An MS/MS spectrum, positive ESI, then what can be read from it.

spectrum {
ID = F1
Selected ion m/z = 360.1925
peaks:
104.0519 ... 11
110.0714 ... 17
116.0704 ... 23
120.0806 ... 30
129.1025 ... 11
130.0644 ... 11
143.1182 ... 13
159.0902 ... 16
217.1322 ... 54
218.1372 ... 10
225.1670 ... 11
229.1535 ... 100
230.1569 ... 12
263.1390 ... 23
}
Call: Ion formula probably C16H30N3O4S+. Eluted at 254 s.
Annotated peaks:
104.0519 = C4H10NS+
110.0714 = C5H8N3+
116.0704 = C5H10NO2+
120.0806 = C8H10N+
129.1025 = C6H13N2O+
130.0644 = C9H8N+
143.1182 = C7H15N2O+
159.0902 = C10H11N2+
217.1322 = C13H17N2O+
225.1670 = C14H25S+
229.1535 = C11H21N2O3+

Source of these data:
Source: Cutibacterium acnes
Acquired on: maXis
Treatment: monoculture
Setting: anaerobic culture
Strain: KPA171202
Method: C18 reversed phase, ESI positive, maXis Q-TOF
Material: culture supernatant XAD16 extract
Medium: BHI liquid medium
Project: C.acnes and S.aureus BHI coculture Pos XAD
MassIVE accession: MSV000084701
